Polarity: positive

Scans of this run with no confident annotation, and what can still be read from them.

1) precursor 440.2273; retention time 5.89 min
> 95.0491[21] C6H7O+
> 107.0855[28] C8H11+
> 109.0647[19] C7H9O+
> 119.0852[25] C9H11+
> 121.1009[21]
> 123.0802[20] C8H11O+
> 125.0596[30] C7H9O2+
> 133.1012[19]
> 147.0802[19] C10H11O+
> 159.1166[20] C12H15+
> 161.0956[22] C11H13O+
> 173.0951[22] C12H13O+
> 175.1118[19] C12H15O+
> 187.1114[19] C13H15O+
> 267.1392[20]
> 285.1477[25]
> 295.1683[27] C20H23O2+
> 299.1631[29] C19H23O3+
> 313.1423[35] C19H21O4+
> 313.1785[31] C20H25O3+
> 323.1634[24] C21H23O3+
> 331.1534[20] C19H23O5+
> 341.1375[30] C20H21O5+
> 341.1745[49] C21H25O4+
> 345.1701[23] C20H25O5+
> 359.1477[63] C20H23O6+
> 359.1854[55] C21H27O5+
> 369.1690[51] C22H25O5+
> 377.1552[50]
> 377.2010[31]
> 387.1407[44]
> 387.1802[98] C22H27O6+
> 405.1526[100]
> 405.1915[90]
> 423.1548[60]
> 423.2037[42]
-> C22H34NO8+; most likely C22H30O8 as [M+NH4]+. No structure assigned.

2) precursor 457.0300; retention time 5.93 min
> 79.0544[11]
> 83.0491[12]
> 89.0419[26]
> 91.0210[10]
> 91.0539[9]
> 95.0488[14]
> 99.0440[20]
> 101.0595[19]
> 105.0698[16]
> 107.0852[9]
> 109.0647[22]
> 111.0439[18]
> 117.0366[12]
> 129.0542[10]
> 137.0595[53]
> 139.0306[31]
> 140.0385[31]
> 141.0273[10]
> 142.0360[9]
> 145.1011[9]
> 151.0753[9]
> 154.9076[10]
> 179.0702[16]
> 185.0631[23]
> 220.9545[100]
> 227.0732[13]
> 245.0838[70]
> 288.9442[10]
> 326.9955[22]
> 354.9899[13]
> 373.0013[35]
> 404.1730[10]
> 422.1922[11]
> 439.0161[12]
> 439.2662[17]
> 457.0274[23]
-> By mass alone: 151.0753 C9H11O2+, 137.0595 C8H9O2+, 129.0542 C6H9O3+, 111.0439 C6H7O2+, 109.0647 C7H9O+, 107.0852 C8H11+, 105.0698 C8H9+, 101.0595 C5H9O2+, 99.0440 C5H7O2+, 95.0488 C6H7O+, 91.0539 C7H7+, 83.0491 C5H7O+, 79.0544 C6H7+.

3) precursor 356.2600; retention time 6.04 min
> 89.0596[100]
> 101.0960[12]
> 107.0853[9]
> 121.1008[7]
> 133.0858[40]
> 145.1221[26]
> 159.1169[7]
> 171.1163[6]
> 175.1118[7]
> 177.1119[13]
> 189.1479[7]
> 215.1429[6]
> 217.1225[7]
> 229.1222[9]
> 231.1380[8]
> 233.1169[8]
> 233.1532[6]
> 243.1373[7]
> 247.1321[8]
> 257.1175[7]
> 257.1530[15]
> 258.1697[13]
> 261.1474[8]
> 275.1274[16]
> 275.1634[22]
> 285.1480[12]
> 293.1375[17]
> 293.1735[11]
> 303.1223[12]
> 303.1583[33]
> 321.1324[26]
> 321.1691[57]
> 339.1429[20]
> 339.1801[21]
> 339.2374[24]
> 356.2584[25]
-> By mass alone: 159.1169 C12H15+, 145.1221 C8H17O2+, 107.0853 C8H11+, 101.0960 C6H13O+, 89.0596 C4H9O2+.

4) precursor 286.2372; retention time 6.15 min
> 81.0700[6] C6H9+
> 84.0809[5] C5H10N+
> 85.0648[12] C5H9O+
> 86.0600[100] C4H8NO+
> 95.0491[6] C6H7O+
> 95.0853[7] C7H11+
> 107.0854[8] C8H11+
> 118.0861[63] C5H12NO2+
> 121.1011[6]
> 123.0803[6] C8H11O+
> 123.1171[5] C9H15+
> 133.1011[7]
> 135.1167[5] C10H15+
> 145.1010[6]
> 154.1223[10] C9H16NO+
> 155.1066[5] C9H15O2+
> 159.1165[7]
> 163.1115[6]
> 169.0858[8]
> 186.1487[51] C10H20NO2+
> 191.1064[7]
> 205.1224[15]
> 205.1585[5] C14H21O+
> 209.1170[13]
> 215.1435[5]
> 223.1322[22]
> 233.1169[12]
> 233.1537[14]
> 237.1115[6]
> 245.1149[6]
> 250.2160[5] C16H28NO+
> 251.1276[42]
> 251.1646[14]
> 254.2111[13] C15H28NO2+
> 269.1379[31]
> 269.1724[6]
-> C16H32NO3+; most likely C16H31NO3 as [M+H]+. No structure assigned.

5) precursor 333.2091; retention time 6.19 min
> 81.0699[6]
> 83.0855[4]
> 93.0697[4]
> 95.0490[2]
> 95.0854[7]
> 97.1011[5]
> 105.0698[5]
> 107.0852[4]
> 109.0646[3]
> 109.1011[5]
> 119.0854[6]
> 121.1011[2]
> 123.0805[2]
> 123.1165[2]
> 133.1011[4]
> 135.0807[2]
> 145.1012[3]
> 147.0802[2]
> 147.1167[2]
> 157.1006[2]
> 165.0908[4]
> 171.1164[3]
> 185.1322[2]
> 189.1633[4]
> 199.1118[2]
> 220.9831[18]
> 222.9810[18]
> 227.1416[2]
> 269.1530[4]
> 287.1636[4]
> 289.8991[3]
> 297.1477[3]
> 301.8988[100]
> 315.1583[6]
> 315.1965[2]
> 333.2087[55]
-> By mass alone: 119.0854 C9H11+, 105.0698 C8H9+, 95.0854 C7H11+, 81.0699 C6H9+.

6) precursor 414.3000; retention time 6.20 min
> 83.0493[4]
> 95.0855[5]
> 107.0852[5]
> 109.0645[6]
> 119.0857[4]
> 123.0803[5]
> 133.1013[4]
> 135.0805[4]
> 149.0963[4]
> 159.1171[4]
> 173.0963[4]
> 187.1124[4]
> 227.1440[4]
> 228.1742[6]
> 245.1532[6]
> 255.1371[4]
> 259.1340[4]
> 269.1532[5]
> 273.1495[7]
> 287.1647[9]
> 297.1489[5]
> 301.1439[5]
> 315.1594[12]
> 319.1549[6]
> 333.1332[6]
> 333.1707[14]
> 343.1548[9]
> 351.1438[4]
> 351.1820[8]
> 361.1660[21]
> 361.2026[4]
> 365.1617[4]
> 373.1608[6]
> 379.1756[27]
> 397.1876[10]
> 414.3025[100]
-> By mass alone: 159.1171 C12H15+, 149.0963 C10H13O+, 135.0805 C9H11O+, 123.0803 C8H11O+, 119.0857 C9H11+, 109.0645 C7H9O+, 107.0852 C8H11+, 95.0855 C7H11+, 83.0493 C5H7O+.

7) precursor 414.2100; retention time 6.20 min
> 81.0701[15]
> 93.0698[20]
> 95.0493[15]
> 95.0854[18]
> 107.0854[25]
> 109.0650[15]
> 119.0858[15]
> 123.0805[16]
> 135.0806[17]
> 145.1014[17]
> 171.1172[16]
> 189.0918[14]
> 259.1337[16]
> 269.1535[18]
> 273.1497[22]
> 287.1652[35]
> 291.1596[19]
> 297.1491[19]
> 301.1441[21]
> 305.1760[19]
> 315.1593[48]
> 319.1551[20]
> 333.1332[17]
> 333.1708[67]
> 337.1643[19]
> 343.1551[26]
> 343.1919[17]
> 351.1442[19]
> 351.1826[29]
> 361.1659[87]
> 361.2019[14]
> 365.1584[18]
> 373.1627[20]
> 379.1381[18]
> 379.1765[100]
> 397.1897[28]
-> Tentative composition C20H32NO8+. A better scan would help confirm this.

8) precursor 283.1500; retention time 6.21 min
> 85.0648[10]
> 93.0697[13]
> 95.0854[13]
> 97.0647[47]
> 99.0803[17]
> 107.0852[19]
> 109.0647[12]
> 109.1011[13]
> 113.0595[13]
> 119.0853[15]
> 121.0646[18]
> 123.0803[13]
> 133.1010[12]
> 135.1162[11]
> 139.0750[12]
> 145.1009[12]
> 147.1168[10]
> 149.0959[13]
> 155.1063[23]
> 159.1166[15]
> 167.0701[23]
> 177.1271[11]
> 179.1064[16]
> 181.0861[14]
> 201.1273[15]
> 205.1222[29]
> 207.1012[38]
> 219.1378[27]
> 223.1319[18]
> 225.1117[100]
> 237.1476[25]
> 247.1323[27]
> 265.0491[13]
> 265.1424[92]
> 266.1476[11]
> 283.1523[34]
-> Tentative composition C11H19N6O3+. Another ion of the same compound would help confirm this.

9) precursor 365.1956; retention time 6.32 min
> 93.0698[18] C7H9+
> 95.0489[15] C6H7O+
> 95.0855[12] C7H11+
> 100.0755[21]
> 105.0697[15] C8H9+
> 107.0854[20] C8H11+
> 109.0648[16] C7H9O+
> 119.0853[18] C9H11+
> 121.1009[18]
> 133.1008[17]
> 135.0803[20] C9H11O+
> 145.1011[16]
> 147.0801[14] C10H11O+
> 151.0754[16] C9H11O2+
> 157.1014[14] C12H13+
> 159.1167[16] C12H15+
> 185.1322[13] C14H17+
> 203.1047[14]
> 213.1262[14] C15H17O+
> 222.2206[20]
> 241.1217[12]
> 255.1361[13]
> 269.1530[14] C18H21O2+
> 273.1485[14] C17H21O3+
> 283.1328[15] C18H19O3+
> 283.1687[25] C19H23O2+
> 301.1426[21] C18H21O4+
> 301.1793[22] C19H25O3+
> 311.1636[14] C20H23O3+
> 319.1534[13] C18H23O5+
> 319.1904[13] C19H27O4+
> 329.1375[17]
> 329.1743[27] C20H25O4+
> 347.1478[21]
> 347.1858[41] C20H27O5+
> 365.1937[100] C20H29O6+ precursor
-> C20H29O6+; most likely C20H28O6 as [M+H]+. No structure assigned.

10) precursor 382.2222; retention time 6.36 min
> 93.0698[8] C7H9+
> 97.0647[20] C6H9O+
> 105.0697[10] C8H9+
> 107.0852[8] C8H11+
> 115.0752[100] C6H11O2+
> 117.0908[50] C6H13O2+
> 119.0853[12] C9H11+
> 131.0853[8] C10H11+
> 139.0751[14] C8H11O2+
> 145.1010[14]
> 159.1166[8] C12H15+
> 171.1164[10] C13H15+
> 173.1171[9] C9H17O3+
> 175.1326[15] C9H19O3+
> 185.1319[10] C14H17+
> 231.1593[9] C12H23O4+
> 241.1219[8]
> 255.1373[15] C17H19O2+
> 255.1729[8]
> 257.1541[10] C17H21O2+
> 259.1324[11]
> 271.1689[17] C18H23O2+
> 273.1481[9] C17H21O3+
> 283.1329[13] C18H19O3+
> 283.1687[44] C19H23O2+
> 301.1425[22] C18H21O4+
> 301.1791[21] C19H25O3+
> 311.1636[24] C20H23O3+
> 319.1537[28] C18H23O5+
> 319.1904[11] C19H27O4+
> 329.1376[37]
> 329.1745[55] C20H25O4+
> 347.1480[51]
> 347.1855[100] C20H27O5+
> 365.1590[47]
> 365.1967[26]
-> C20H32NO6+; most likely C20H28O6 as [M+NH4]+. No structure assigned. A better scan would help confirm this.

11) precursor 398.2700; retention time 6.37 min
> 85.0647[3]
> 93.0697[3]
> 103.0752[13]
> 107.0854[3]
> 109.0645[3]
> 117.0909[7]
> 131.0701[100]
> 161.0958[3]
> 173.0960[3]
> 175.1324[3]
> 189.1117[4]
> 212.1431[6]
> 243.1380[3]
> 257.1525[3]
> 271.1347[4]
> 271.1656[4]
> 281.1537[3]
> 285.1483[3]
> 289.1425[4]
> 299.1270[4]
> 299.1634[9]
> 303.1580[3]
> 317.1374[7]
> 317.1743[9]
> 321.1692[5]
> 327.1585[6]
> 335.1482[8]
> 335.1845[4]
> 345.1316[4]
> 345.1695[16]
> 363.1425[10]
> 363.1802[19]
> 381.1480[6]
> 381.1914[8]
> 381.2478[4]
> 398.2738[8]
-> By mass alone: 131.0701 C6H11O3+, 117.0909 C6H13O2+, 103.0752 C5H11O2+.

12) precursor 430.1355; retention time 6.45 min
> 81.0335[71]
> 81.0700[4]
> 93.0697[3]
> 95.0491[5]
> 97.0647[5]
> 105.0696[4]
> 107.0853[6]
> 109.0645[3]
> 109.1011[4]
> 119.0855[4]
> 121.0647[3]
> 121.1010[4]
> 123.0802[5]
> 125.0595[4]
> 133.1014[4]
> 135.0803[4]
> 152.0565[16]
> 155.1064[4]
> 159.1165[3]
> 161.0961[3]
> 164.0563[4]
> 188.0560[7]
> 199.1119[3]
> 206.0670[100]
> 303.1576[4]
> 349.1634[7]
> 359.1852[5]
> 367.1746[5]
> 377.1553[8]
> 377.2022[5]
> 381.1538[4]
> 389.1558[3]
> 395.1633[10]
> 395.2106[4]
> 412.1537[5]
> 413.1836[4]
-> Ranked ion formulas (unconfirmed): C19H28NO6S2+ (score 0.23, explains 69%). By mass alone: 123.0802 C8H11O+, 107.0853 C8H11+, 81.0335 C5H5O+.

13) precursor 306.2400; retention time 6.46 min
> 79.0543[1] C6H7+
> 81.0699[7] C6H9+
> 83.0856[2] C6H11+
> 84.0444[2] C4H6NO+
> 93.0697[4] C7H9+
> 95.0854[12] C7H11+
> 97.1011[1] C7H13+
> 98.0963[1] C6H12N+
> 100.0389[2] C4H6NO2+
> 100.0754[1] C5H10NO+
> 102.0548[7] C4H8NO2+
> 107.0854[7] C8H11+
> 109.1011[12] C8H13+
> 119.0854[2] C9H11+
> 121.1009[4]
> 123.1166[6] C9H15+
> 135.1166[4] C10H15+
> 137.1323[1] C10H17+
> 147.1169[1] C11H15+
> 149.1323[3] C11H17+
> 161.1322[1] C12H17+
> 163.1479[13] C12H19+
> 170.1174[7] C9H16NO2+
> 181.1585[4] C12H21O+
> 200.1154[1]
> 243.1381[1]
> 244.1409[3]
> 246.2210[4] C17H28N+
> 262.2525[2] C18H32N+
> 264.2316[6] C17H30NO+
> 271.1329[1]
> 288.1606[2]
> 288.1950[1]
> 288.2316[1] C19H30NO+
> 289.1435[2]
> 306.2419[100] C19H32NO2+ precursor
-> Tentative composition C19H32NO2+.

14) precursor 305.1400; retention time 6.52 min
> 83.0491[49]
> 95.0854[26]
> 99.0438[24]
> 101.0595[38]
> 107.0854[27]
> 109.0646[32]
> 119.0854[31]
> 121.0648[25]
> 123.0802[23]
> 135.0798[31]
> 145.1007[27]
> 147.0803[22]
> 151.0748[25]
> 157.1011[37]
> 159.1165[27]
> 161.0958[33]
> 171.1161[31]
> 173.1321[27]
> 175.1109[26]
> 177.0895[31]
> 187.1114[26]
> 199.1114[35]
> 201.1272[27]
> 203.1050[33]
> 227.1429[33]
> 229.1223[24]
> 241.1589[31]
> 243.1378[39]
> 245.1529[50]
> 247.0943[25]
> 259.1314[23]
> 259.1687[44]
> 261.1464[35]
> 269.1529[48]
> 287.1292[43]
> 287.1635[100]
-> Losses from the precursor: H2O to 287.1292. By mass alone: 173.1321 C13H17+, 171.1161 C13H15+, 159.1165 C12H15+, 157.1011 C12H13+, 135.0798 C9H11O+, 123.0802 C8H11O+, 121.0648 C8H9O+, 119.0854 C9H11+, 109.0646 C7H9O+, 107.0854 C8H11+, 101.0595 C5H9O2+, 99.0438 C5H7O2+, 95.0854 C7H11+, 83.0491 C5H7O+.

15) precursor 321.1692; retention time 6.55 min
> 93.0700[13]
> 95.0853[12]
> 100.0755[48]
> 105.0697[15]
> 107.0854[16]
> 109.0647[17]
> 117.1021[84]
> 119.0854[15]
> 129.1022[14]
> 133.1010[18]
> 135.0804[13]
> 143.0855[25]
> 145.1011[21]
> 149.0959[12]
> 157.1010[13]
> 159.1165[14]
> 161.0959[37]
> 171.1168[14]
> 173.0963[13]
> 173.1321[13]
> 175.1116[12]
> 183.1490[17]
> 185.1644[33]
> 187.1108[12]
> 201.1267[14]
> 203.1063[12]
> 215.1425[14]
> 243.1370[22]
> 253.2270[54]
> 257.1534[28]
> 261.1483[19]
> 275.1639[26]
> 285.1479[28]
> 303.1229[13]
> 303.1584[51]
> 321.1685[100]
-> Losses from the precursor: H2O to 303.1584, 2 H2O to 285.1479, CH2O2 to 275.1639, CH2O2 + H2O to 257.1534. By mass alone: 173.1321 C13H17+, 171.1168 C13H15+, 159.1165 C12H15+, 157.1010 C12H13+, 149.0959 C10H13O+, 143.0855 C11H11+, 135.0804 C9H11O+, 129.1022 C6H13N2O+, 119.0854 C9H11+, 117.1021 C5H13N2O+, 109.0647 C7H9O+, 107.0854 C8H11+, 105.0697 C8H9+, 100.0755 C5H10NO+, 95.0853 C7H11+, 93.0700 C7H9+.

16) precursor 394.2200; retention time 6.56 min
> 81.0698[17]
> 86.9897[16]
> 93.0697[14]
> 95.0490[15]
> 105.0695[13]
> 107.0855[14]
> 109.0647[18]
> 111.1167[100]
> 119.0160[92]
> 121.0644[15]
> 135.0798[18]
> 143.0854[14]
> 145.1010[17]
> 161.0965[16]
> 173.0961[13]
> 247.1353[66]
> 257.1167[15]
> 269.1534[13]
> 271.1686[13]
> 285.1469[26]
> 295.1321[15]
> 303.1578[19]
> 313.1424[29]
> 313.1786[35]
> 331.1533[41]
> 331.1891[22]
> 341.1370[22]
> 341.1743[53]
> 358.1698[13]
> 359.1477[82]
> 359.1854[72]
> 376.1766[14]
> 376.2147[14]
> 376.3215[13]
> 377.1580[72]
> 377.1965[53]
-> By mass alone: 143.0854 C11H11+, 135.0798 C9H11O+, 121.0644 C8H9O+, 111.1167 C8H15+, 109.0647 C7H9O+, 107.0855 C8H11+, 105.0695 C8H9+, 95.0490 C6H7O+, 93.0697 C7H9+, 81.0698 C6H9+.
